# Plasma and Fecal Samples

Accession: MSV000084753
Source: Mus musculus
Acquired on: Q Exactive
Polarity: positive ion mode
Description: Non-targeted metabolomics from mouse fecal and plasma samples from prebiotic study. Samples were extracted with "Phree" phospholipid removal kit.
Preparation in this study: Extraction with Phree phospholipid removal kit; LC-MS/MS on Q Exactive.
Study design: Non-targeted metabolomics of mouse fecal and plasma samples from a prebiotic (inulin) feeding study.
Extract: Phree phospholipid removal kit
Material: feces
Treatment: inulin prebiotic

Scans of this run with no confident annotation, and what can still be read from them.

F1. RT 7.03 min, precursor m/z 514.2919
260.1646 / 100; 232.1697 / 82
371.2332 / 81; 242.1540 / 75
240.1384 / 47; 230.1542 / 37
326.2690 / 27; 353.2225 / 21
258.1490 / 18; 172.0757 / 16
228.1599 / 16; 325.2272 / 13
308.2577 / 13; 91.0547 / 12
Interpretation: Formula candidates: C28H40N3O6+ (94% of fragment height). By mass alone: 91.0547 C7H7+.

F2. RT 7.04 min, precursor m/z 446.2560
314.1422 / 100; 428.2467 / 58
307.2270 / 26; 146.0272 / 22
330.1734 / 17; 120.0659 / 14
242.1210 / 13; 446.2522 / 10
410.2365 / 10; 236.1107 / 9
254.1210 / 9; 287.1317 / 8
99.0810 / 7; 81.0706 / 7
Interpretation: Likely formula C22H39NO6S ([M+H]+, ion C22H40NO6S+).
Peak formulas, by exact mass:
81.0706 = C6H9+
99.0810 = C6H11O+
120.0659 = C4H10NO3+
146.0272 = C5H8NO2S+
236.1107 = C13H18NOS+
242.1210 = C12H20NO2S+
254.1210 = C13H20NO2S+
287.1317 = C14H23O4S+
307.2270 = C19H31O3+
314.1422 = C15H24NO4S+
330.1734 = C16H28NO4S+
410.2365 = C22H36NO4S+ loss of 2 H2O
428.2467 = C22H38NO5S+ loss of H2O

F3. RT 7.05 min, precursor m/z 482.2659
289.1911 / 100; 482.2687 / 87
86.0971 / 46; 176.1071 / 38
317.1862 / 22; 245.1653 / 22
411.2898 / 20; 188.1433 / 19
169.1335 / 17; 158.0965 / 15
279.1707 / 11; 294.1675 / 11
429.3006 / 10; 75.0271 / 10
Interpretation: By mass alone: 158.0965 C11H12N+, 86.0971 C5H12N+.

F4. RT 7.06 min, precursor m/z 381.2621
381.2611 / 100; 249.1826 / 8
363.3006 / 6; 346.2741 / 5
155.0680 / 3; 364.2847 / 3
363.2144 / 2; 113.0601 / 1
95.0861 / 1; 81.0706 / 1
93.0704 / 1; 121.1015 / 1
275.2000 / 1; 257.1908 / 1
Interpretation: By mass alone: 121.1015 C9H13+, 113.0601 C6H9O2+, 95.0861 C7H11+, 93.0704 C7H9+, 81.0706 C6H9+.

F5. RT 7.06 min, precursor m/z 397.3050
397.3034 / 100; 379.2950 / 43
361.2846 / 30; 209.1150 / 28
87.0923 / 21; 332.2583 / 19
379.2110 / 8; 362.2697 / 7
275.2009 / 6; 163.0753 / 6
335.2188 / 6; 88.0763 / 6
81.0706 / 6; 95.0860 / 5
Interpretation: Mass differences fit H2O to 379.2950, H2O + NH3 to 362.2697, 2 H2O to 361.2846. By mass alone: 95.0860 C7H11+, 88.0763 C4H10NO+, 87.0923 C4H11N2+, 81.0706 C6H9+.

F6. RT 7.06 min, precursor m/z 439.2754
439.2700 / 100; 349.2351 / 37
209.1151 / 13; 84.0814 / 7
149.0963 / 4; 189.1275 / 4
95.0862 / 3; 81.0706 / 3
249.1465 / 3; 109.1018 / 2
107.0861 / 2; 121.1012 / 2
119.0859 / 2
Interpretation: By mass alone: 109.1018 C8H13+, 95.0862 C7H11+, 84.0814 C5H10N+, 81.0706 C6H9+.

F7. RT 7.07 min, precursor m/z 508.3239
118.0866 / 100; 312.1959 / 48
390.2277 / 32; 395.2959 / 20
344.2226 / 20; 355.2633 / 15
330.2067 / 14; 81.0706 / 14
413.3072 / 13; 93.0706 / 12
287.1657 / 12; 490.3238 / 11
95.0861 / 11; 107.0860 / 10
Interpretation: By mass alone: 118.0866 C5H12NO2+, 107.0860 C8H11+, 95.0861 C7H11+, 93.0706 C7H9+, 81.0706 C6H9+.

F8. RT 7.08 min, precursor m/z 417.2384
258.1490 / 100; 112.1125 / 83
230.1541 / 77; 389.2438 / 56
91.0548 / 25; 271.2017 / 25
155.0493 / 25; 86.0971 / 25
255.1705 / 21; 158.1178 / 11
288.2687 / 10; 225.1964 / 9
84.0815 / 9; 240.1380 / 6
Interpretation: Formula candidates: C23H33N2O5+ (96% of fragment height). If right, neutral C23H32N2O5, [M+H]+. Under C23H33N2O5+: fragment formulas: 389.2438 C22H33N2O4+, 271.2017 C14H27N2O3+, 258.1490 C16H20NO2+, 255.1705 C13H23N2O3+, 240.1380 C16H18NO+, 230.1541 C15H20NO+, 225.1964 C13H25N2O+, 158.1178 C8H16NO2+, 155.0493 C11H7O+, 112.1125 C7H14N+, 91.0548 C7H7+, 86.0971 C5H12N+, 84.0815 C5H10N+. Mass differences fit CO to 389.2438.

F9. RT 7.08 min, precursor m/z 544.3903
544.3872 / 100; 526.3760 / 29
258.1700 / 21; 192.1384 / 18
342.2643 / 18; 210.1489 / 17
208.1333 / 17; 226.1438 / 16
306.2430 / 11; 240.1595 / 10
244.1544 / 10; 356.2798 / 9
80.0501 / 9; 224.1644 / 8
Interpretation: By mass alone: 80.0501 C5H6N+.

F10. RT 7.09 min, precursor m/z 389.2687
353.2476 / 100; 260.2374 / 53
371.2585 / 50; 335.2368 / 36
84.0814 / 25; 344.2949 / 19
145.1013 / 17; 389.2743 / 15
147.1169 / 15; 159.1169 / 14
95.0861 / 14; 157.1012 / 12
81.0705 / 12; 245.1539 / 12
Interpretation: Mass differences fit H2O to 371.2585, 2 H2O to 353.2476, 3 H2O to 335.2368. By mass alone: 159.1169 C12H15+, 157.1012 C12H13+, 147.1169 C11H15+, 145.1013 C11H13+, 95.0861 C7H11+, 84.0814 C5H10N+, 81.0705 C6H9+.

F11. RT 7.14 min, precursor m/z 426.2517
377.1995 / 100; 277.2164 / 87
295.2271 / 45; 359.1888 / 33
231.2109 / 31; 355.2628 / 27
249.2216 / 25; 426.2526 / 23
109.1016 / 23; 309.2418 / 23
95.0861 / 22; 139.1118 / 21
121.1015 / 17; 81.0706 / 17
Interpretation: Likely formula C19H36O7S ([M+NH4]+, ion C19H40NO7S+).
Peak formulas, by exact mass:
81.0706 = C6H9+
95.0861 = C7H11+
109.1016 = C8H13+
121.1015 = C9H13+
139.1118 = C9H15O+
231.2109 = C17H27+
249.2216 = C17H29O+
277.2164 = C18H29O2+
295.2271 = C18H31O3+
359.1888 = C18H31O5S+ loss of CH9NO2
377.1995 = C18H33O6S+ loss of CH7NO
426.2526 = precursor

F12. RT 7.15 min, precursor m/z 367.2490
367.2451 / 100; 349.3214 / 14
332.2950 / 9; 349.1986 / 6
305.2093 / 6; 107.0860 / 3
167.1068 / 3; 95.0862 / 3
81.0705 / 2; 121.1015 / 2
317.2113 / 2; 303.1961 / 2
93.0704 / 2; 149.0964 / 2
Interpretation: By mass alone: 149.0964 C10H13O+, 121.1015 C9H13+, 107.0860 C8H11+, 95.0862 C7H11+, 93.0704 C7H9+, 81.0705 C6H9+.

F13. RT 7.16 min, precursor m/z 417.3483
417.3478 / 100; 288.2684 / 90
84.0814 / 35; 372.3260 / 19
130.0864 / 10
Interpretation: Formula candidates: C26H45N2O2+ (96% of fragment height). If right, neutral C26H44N2O2, [M+H]+. Under C26H45N2O2+: peaks explained: 372.3260 C25H42NO+, 288.2684 C20H34N+, 130.0864 C6H12NO2+, 84.0814 C5H10N+. Mass differences fit CH3NO to 372.3260.

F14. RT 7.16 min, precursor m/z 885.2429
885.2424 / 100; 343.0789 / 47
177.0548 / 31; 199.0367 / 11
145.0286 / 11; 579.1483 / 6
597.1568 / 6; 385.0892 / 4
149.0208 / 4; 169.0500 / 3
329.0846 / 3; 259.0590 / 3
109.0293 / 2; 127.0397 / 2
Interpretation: [M+Na]+ of C40H46O21; a weak lead is COc1cc(C=CC(=O)OCC2OC(COC(C)=O)(OC3OC(COC(C)=O)C(O)C(OC(C)=O)C3OC(C)=O)C(OC(=O)C=Cc3ccc(O)c(OC)c3)C2O)ccc1O or something close to it.
Structure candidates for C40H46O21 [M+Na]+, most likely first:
COc1cc(C=CC(=O)OCC2OC(COC(C)=O)(OC3OC(COC(C)=O)C(OC(C)=O)C(O)C3OC(C)=O)C(OC(=O)C=Cc3ccc(O)c(OC)c3)C2O)ccc1O: 0.30
COc1cc(C=CC(=O)OCC2OC(COC(C)=O)(OC3OC(COC(C)=O)C(O)C(OC(C)=O)C3OC(C)=O)C(OC(=O)C=Cc3ccc(O)c(OC)c3)C2O)ccc1O: 0.19
COc1cc(C=CC(=O)OCC2OC(COC(C)=O)(OC3OC(COC(C)=O)C(OC(C)=O)C(OC(C)=O)C3O)C(OC(=O)C=Cc3ccc(O)c(OC)c3)C2O)ccc1O: 0.12
COc1cc(C=CC(=O)OCC2OC(CO)(OC3OC(COC(C)=O)C(OC(C)=O)C(OC(C)=O)C3OC(C)=O)C(OC(=O)C=Cc3ccc(O)c(OC)c3)C2O)ccc1O: 0.06
other: 0.33
Peak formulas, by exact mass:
109.0293 = C6H5O2+
127.0397 = C6H7O3+
145.0286 = C9H5O2+
149.0208 = C6H6NaO3+
169.0500 = C8H9O4+
177.0548 = C10H9O3+
199.0367 = C10H8NaO3+
259.0590 = C12H12NaO5+
329.0846 = C12H18NaO9+
343.0789 = C16H16NaO7+
385.0892 = C18H18NaO8+
597.1568 = C28H30NaO13+
885.2424 = precursor

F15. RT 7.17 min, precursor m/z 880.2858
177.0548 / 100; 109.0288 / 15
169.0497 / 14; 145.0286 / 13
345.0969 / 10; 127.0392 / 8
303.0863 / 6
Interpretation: [M+NH4]+ of C40H46O21; a weak lead is COc1cc(C=CC(=O)OCC2OC(COC(C)=O)(OC3OC(COC(C)=O)C(O)C(OC(C)=O)C3OC(C)=O)C(OC(=O)C=Cc3ccc(O)c(OC)c3)C2O)ccc1O or something close to it.
Structure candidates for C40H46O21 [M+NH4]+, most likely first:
COc1cc(C=CC(=O)OCC2OC(COC(C)=O)(OC3OC(COC(C)=O)C(OC(C)=O)C(O)C3OC(C)=O)C(OC(=O)C=Cc3ccc(O)c(OC)c3)C2O)ccc1O: 0.30
COc1cc(C=CC(=O)OCC2OC(COC(C)=O)(OC3OC(COC(C)=O)C(O)C(OC(C)=O)C3OC(C)=O)C(OC(=O)C=Cc3ccc(O)c(OC)c3)C2O)ccc1O: 0.19
COc1cc(C=CC(=O)OCC2OC(COC(C)=O)(OC3OC(COC(C)=O)C(OC(C)=O)C(OC(C)=O)C3O)C(OC(=O)C=Cc3ccc(O)c(OC)c3)C2O)ccc1O: 0.09
other: 0.42
Peak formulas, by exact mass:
109.0288 = C6H5O2+
127.0392 = C6H7O3+
145.0286 = C9H5O2+
169.0497 = C8H9O4+
177.0548 = C10H9O3+
303.0863 = C16H15O6+
345.0969 = C18H17O7+

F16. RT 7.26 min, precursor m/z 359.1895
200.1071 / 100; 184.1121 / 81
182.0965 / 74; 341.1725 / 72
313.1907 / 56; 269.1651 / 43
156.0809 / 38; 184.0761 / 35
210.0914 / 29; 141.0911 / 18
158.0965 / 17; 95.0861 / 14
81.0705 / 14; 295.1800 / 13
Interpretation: By mass alone: 158.0965 C11H12N+, 156.0809 C11H10N+, 95.0861 C7H11+, 81.0705 C6H9+.

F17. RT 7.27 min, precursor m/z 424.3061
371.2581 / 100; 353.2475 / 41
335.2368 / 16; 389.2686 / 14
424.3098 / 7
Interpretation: [M+NH4]+ of C24H38O5; probably 3-Dehydrocholic acid, CC(CCC(=O)O)C1CCC2C3C(O)CC4CC(=O)CCC4(C)C3CC(O)C12C or a near isomer. Class: Steroids and steroid derivatives.
Structure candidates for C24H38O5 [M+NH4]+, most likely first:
3-Dehydrocholic acid, CC(CCC(=O)O)C1CCC2C3C(O)CC4CC(=O)CCC4(C)C3CC(O)C12C: 0.42
6alpha,7alpha-Dihydroxy-3-oxo-5beta-cholan-24-oic Acid, CC(CCC(=O)O)C1CCC2C3C(O)C(O)C4CC(=O)CCC4(C)C3CCC12C: 0.06
6beta,12alpha-Dihydroxy-3-oxo-5beta-cholan-24-oic Acid, CC(CCC(=O)O)C1CCC2C3CC(O)C4CC(=O)CCC4(C)C3CC(O)C12C: 0.05
CC(CCC(=O)O)C1CCC2C3CCC4CC(O)CC(=O)C4(C)C3CC(O)C12C: 0.05
other: 0.42
Peak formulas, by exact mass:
335.2368 = C24H31O+ loss of H11NO4
353.2475 = C24H33O2+ loss of H9NO3
371.2581 = C24H35O3+ loss of 2 H2O + NH3
389.2686 = C24H37O4+ loss of H2O + NH3
424.3098 = precursor

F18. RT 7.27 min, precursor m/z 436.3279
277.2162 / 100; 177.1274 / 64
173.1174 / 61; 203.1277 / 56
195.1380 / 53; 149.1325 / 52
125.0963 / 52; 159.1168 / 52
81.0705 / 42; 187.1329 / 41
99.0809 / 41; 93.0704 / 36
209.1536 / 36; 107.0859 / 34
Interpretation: Likely formula C22H42O7 ([M+NH4]+, ion C22H46NO7+).
Peak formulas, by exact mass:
81.0705 = C6H9+
93.0704 = C7H9+
99.0809 = C6H11O+
107.0859 = C8H11+
125.0963 = C8H13O+
149.1325 = C11H17+
159.1168 = C12H15+
173.1174 = C9H17O3+
177.1274 = C12H17O+
187.1329 = C10H19O3+
195.1380 = C12H19O2+
203.1277 = C10H19O4+
209.1536 = C13H21O2+

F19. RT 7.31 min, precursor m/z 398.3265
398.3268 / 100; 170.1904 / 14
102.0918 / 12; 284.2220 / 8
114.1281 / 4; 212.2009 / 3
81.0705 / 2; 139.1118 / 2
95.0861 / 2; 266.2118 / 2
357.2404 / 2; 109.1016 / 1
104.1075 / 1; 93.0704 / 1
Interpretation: Best ion formula, uncertain: C23H44NO4+. This scan alone may not settle the call.
Peak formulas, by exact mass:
81.0705 = C6H9+
93.0704 = C7H9+
95.0861 = C7H11+
102.0918 = C5H12NO+
104.1075 = C5H14NO+
109.1016 = C8H13+
114.1281 = C7H16N+
139.1118 = C9H15O+
170.1904 = C11H24N+
212.2009 = C13H26NO+
266.2118 = C16H28NO2+
284.2220 = C16H30NO3+
398.3268 = precursor

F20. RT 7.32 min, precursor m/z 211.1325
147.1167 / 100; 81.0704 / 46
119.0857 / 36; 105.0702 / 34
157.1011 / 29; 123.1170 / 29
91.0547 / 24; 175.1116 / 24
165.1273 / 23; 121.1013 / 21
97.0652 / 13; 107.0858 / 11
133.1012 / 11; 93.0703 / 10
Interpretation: A weak lead: FA 12:2;O2, C12H20O4, [M+H-H2O]+.
Peak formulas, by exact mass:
81.0704 = C6H9+
91.0547 = C7H7+
93.0703 = C7H9+
97.0652 = C6H9O+
105.0702 = C8H9+
107.0858 = C8H11+
119.0857 = C9H11+ loss of C3H8O3
121.1013 = C9H13+ loss of C3H6O3
123.1170 = C9H15+ loss of C3H4O3
133.1012 = C10H13+ loss of C2H6O3
147.1167 = C11H15+ loss of CH2O2 + H2O
157.1011 = C12H13+ loss of 3 H2O
165.1273 = C11H17O+ loss of CH2O2
175.1116 = C12H15O+ loss of 2 H2O

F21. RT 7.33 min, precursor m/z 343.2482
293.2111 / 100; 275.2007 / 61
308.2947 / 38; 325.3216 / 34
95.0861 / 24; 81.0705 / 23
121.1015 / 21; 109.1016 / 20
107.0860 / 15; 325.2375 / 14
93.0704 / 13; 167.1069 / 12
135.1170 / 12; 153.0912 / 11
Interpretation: Likely formula C19H34O5 ([M+H]+, ion C19H35O5+).
Structure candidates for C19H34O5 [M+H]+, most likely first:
13-Hydroxy-9-methoxy-10-oxo-11-octadecenoic acid, CCCCCC(O)C=CC(=O)C(CCCCCCCC(=O)O)OC: 0.09
other: 0.91
Peak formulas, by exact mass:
81.0705 = C6H9+
93.0704 = C7H9+
95.0861 = C7H11+
107.0860 = C8H11+
109.1016 = C8H13+
121.1015 = C9H13+
135.1170 = C10H15+
153.0912 = C9H13O2+
167.1069 = C10H15O2+
275.2007 = C18H27O2+ loss of CH8O3
293.2111 = C18H29O3+ loss of CH6O2
325.2375 = C19H33O4+ loss of H2O

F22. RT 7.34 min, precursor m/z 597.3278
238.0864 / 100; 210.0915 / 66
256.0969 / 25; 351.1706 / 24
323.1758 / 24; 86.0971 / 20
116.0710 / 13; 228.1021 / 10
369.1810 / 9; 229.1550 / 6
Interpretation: By mass alone: 116.0710 C5H10NO2+, 86.0971 C5H12N+.

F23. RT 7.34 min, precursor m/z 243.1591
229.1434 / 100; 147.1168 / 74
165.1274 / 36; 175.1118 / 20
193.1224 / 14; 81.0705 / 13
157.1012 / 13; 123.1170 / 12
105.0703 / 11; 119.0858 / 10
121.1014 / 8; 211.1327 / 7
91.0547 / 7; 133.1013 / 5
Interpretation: A weak lead: FA 12:2;O2 methyl ester, C13H22O4, [M+H]+.
Peak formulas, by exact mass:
81.0705 = C6H9+
91.0547 = C7H7+
105.0703 = C8H9+
119.0858 = C9H11+
121.1014 = C9H13+
123.1170 = C9H15+
133.1013 = C10H13+
147.1168 = C11H15+ loss of C2H8O4
157.1012 = C12H13+ loss of CH10O4
165.1274 = C11H17O+ loss of C2H6O3
175.1118 = C12H15O+ loss of CH8O3
193.1224 = C12H17O2+ loss of CH6O2
211.1327 = C12H19O3+ loss of CH4O
229.1434 = C12H21O4+ loss of CH2

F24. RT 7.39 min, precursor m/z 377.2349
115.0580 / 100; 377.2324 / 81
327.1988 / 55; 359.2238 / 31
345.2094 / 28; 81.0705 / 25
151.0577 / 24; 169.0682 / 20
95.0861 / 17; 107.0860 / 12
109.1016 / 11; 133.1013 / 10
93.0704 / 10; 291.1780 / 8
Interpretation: Mass differences fit H2O to 359.2238, CH4O to 345.2094. By mass alone: 133.1013 C10H13+, 109.1016 C8H13+, 107.0860 C8H11+, 95.0861 C7H11+, 93.0704 C7H9+, 81.0705 C6H9+.

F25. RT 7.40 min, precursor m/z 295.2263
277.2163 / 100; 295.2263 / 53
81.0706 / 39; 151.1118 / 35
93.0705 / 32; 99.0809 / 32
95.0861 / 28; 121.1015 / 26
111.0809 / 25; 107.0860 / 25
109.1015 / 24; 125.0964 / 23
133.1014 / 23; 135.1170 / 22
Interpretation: Likely formula C18H30O3 ([M+H]+, ion C18H31O3+). Class: Fatty Acyls.
Peak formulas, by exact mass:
81.0706 = C6H9+
93.0705 = C7H9+
95.0861 = C7H11+
99.0809 = C6H11O+
107.0860 = C8H11+
109.1015 = C8H13+
111.0809 = C7H11O+
121.1015 = C9H13+
125.0964 = C8H13O+
133.1014 = C10H13+
135.1170 = C10H15+
151.1118 = C10H15O+
277.2163 = C18H29O2+ loss of H2O
295.2263 = precursor

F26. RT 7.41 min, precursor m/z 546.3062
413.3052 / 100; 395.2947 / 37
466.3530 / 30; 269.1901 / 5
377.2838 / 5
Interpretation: The ion is C27H48NO8S+.

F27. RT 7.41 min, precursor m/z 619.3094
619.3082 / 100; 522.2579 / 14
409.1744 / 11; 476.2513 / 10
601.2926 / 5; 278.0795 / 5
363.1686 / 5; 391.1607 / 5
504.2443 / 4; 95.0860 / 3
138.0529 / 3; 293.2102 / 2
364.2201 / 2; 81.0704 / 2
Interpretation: By mass alone: 95.0860 C7H11+, 81.0704 C6H9+.

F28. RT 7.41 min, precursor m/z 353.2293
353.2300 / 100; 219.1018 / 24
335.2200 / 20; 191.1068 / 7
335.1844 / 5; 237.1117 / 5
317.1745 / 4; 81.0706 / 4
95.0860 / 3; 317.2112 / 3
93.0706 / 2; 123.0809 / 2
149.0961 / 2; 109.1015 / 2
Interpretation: Best ion formula, uncertain: C18H34NaO5+. Another ion of the same compound would help confirm this.

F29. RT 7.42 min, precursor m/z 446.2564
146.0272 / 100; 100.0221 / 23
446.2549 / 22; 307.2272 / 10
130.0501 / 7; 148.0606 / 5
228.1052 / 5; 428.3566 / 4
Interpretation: Formula candidates: C22H40NO6S+ (92% of fragment height). If right, neutral C22H39NO6S, [M+H]+. Under C22H40NO6S+: peaks explained: 307.2272 C19H31O3+, 228.1052 C11H18NO2S+, 148.0606 C5H10NO4+, 146.0272 C5H8NO2S+, 130.0501 C5H8NO3+, 100.0221 C4H6NS+.
